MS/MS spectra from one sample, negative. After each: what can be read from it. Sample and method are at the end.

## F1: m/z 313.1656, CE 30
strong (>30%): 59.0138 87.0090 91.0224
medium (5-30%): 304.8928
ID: Tentative composition C16H25O6-. This scan alone may not settle the call. The spectrum may be mixed. Observed at 15.6 min.
Peak assignments: 87.0090 C3H3O3-; 59.0138 C2H3O2-

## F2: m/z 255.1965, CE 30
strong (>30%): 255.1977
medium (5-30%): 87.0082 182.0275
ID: Composition C15H27O3-; not identified further. This scan alone may not settle the call. The spectrum may be mixed. Observed at 15.6 min.
Peak assignments: 255.1977 precursor; 87.0082 C3H3O3- (loss of C12H24)

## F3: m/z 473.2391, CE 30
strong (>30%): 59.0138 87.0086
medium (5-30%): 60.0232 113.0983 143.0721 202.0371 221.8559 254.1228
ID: Tentative composition C23H37O10-. This scan alone may not settle the call. The spectrum may be mixed. Observed at 15.6 min.
Peak assignments: 143.0721 C7H11O3-; 87.0086 C3H3O3-; 59.0138 C2H3O2-

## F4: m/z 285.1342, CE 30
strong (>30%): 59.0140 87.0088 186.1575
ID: Likely formula C14H22O6 ([M-H]-, ion C14H21O6-). The spectrum may be mixed. Observed at 15.6 min.
Peak assignments: 87.0088 C3H3O3- (loss of C11H18O3); 59.0140 C2H3O2-

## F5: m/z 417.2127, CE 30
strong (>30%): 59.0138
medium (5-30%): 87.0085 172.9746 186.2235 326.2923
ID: Composition C20H33O9-; not identified further. This scan alone may not settle the call. The spectrum may be mixed. Observed at 15.6 min.
Peak assignments: 87.0085 C3H3O3-; 59.0138 C2H3O2-

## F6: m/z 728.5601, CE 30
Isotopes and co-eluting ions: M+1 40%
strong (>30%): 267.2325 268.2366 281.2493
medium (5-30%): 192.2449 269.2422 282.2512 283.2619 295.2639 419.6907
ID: Likely formula C41H80NO7P ([M-H]-, ion C41H79NO7P-). Class: Glycerophospholipids. Observed at 15.6 min.
Peak assignments: 295.2639 C19H35O2-; 281.2493 C18H33O2-; 267.2325 C17H31O2-

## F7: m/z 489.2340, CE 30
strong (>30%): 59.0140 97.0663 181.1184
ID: Tentative composition C23H37O11-. This scan alone may not settle the call. The spectrum may be mixed. Observed at 15.6 min.
Peak assignments: 97.0663 C6H9O-; 59.0140 C2H3O2-

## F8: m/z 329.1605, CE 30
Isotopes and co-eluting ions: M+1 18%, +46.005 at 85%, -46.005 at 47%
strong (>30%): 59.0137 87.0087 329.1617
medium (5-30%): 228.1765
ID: Tentative composition C16H25O7-. Observed at 15.6 min.
Peak assignments: 329.1617 precursor; 87.0087 C3H3O3-; 59.0137 C2H3O2-

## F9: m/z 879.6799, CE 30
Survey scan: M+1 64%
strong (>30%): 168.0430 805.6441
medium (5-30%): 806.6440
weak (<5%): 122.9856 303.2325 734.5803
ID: A weak lead: SM 40:0;O4, C45H93N2O8P, [M+CH3COO]-. Observed at 15.6 min.
Peak assignments: 805.6441 C44H90N2O8P- (loss of C3H6O2); 168.0430 C4H11NO4P-

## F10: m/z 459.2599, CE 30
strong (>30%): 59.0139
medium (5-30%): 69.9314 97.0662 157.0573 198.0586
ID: Tentative composition C23H39O9-. This scan alone may not settle the call. The spectrum may be mixed. Observed at 15.6 min.
Peak assignments: 97.0662 C6H9O-; 59.0139 C2H3O2-

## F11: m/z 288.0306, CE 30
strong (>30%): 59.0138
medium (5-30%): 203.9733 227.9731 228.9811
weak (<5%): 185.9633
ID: Candidate ion formulas, none certain: C11H12Cl2N3O2- (score 0.63, explains 90%). If right, neutral C11H13Cl2N3O2, [M-H]-. If C11H12Cl2N3O2-: peaks explained: 227.9731 C8H4Cl2N3O-, 203.9733 C6H4Cl2N3O-, 59.0138 C2H3O2-. The spectrum may be mixed. Observed at 15.6 min.

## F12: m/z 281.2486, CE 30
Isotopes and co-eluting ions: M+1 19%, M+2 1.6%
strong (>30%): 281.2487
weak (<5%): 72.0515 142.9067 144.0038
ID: Composition C18H33O2-; not identified further. This scan alone may not settle the call. Observed at 15.6 min.

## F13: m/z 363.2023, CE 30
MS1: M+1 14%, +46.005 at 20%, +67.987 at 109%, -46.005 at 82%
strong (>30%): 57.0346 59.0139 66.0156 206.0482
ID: Tentative composition C17H31O8-. Observed at 15.6 min.
Peak assignments: 59.0139 C2H3O2-; 57.0346 C3H5O-

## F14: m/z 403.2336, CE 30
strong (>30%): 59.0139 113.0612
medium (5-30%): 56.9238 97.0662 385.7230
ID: Tentative composition C20H35O8-. The spectrum may be mixed. Observed at 15.6 min.
Peak assignments: 113.0612 C6H9O2-; 97.0662 C6H9O-; 59.0139 C2H3O2-

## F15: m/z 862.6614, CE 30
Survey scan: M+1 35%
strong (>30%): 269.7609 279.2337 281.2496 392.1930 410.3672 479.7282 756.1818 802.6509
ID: Tentative composition C47H92NO12-. Observed at 15.6 min.

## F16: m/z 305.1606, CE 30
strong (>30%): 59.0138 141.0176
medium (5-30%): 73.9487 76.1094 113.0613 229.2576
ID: Tentative composition C14H25O7-. This scan alone may not settle the call. The spectrum may be mixed. Observed at 15.6 min.
Peak assignments: 113.0613 C6H9O2- (loss of C8H16O5); 59.0138 C2H3O2-

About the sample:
Organism: Caenorhabditis elegans
Acquired on: Thermo Orbitrap ID-X Tribrid
Genotype: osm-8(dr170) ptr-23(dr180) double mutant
Method: negative mode lipidomics, C18
Medium: NGM plates with OP50, 51 mM NaCl
Material: whole worms (day 1 adults)
Time: day 1 adult
This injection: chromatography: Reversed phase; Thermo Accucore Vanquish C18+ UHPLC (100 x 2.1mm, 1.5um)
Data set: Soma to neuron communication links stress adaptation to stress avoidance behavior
